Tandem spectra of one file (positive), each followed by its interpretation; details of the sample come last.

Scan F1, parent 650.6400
{"mz": [264.2675, 282.2779, 265.2704, 252.2671, 370.3597, 283.2776, 258.2855, 647.6320, 648.7363, 311.2937, 101.0679, 602.5518, 181.1948, 207.0627], "intensity": [100, 23, 14, 13, 12, 11, 10, 9, 8, 8, 8, 8, 8, 8], "label": ["C18H34N+", "C18H36NO+", "", "C17H34N+", "", "", "", "", "", "C20H39O2+", "", "", "C13H25+", ""]}
Call: C42H84NO3+; most likely C42H83NO3 as [M+H]+. No structure assigned. This scan alone may not settle the call. Confidence 0.75. RT 12.7 min.

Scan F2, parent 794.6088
{"mz": [184.0736, 606.5411, 605.5508, 733.5100, 97.0978, 791.5964, 607.5645, 791.5330, 650.5223, 185.0766, 492.4199, 195.0081, 120.9666, 794.6100], "intensity": [100, 27, 25, 18, 17, 15, 13, 13, 12, 11, 11, 11, 11, 11], "label": ["", "C38H72NO4+ (C8H13O3P lost)", "C39H73O4+ (C7H12NO3P lost)", "", "", "", "C39H75O4+ (C7H10NO3P lost)", "", "", "", "C27H59NO4P+", "", "", "precursor"]}
Call: Likely the lipid PC O-38:5 (C46H84NO7P, [M+H]+). This scan alone may not settle the call. Confidence 0.77. RT 13.1 min.

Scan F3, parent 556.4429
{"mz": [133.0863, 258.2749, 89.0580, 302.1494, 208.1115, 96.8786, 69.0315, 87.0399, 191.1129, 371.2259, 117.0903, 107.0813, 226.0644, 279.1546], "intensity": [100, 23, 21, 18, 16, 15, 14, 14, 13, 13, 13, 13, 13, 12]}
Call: C28H62NO9+; most likely C28H58O9 as [M+NH4]+. No structure assigned. RT 7.5 min.

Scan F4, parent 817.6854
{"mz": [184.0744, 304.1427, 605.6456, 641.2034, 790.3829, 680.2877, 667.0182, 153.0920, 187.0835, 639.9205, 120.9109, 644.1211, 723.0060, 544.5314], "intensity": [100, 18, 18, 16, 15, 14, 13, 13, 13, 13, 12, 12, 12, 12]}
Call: Best ion formula, uncertain: C46H94N2O7P+. This scan alone may not settle the call. RT 13.5 min.

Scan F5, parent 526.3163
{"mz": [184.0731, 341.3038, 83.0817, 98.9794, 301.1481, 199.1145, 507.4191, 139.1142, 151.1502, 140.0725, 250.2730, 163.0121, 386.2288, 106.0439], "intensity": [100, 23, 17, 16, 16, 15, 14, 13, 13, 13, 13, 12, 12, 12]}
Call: Best ion formula, uncertain: C24H49NO9P+. This scan alone may not settle the call. RT 7.1 min.

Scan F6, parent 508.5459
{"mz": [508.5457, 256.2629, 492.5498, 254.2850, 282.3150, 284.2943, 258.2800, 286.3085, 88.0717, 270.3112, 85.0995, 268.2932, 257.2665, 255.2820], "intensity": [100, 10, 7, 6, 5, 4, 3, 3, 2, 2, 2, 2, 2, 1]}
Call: Best ion formula, uncertain: C34H70NO+. RT 9.9 min.

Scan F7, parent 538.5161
{"mz": [264.2684, 265.2690, 282.2804, 252.2690, 253.2722, 520.5063, 490.5120, 424.9283, 93.0660, 257.2611, 129.0974, 323.0394, 389.3441, 467.2357], "intensity": [100, 49, 33, 23, 15, 13, 13, 11, 11, 11, 10, 10, 10, 10], "label": ["C18H34N+", "", "C18H36NO+", "C17H34N+", "", "C34H66NO2+ (H2O lost)", "", "", "", "", "", "", "", ""]}
Call: Tentatively the lipid Cer 34:1;O2 (C34H67NO3, [M+H]+). Confidence 0.52. RT 13.4 min.

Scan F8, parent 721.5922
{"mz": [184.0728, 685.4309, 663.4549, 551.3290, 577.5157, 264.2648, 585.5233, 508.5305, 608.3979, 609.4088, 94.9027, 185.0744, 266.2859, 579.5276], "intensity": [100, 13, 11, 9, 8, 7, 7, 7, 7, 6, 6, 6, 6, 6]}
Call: No confident formula. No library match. RT 11.0 min.

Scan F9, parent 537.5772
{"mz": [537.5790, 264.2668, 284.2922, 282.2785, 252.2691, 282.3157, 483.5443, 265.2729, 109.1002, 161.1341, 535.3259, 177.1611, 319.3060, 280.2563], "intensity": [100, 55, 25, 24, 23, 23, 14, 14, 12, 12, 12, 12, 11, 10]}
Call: Losses from the precursor: 3 H2O to 483.5443. No confident formula. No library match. RT 12.2 min.

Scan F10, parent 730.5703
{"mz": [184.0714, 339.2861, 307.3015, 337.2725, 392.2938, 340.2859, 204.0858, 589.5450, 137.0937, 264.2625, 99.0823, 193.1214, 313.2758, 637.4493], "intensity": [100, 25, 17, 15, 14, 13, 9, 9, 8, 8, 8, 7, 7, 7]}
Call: Best ion formula, uncertain: C41H81NO7P+. This scan alone may not settle the call. RT 8.4 min.

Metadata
Study organism: Pseudomonas aeruginosa group
Acquired on: maXis
Setting: pH 7.5
Material: sputum culture in artificial CF medium
Health: cystic fibrosis
Study: WinCF pH Experiments
Accession: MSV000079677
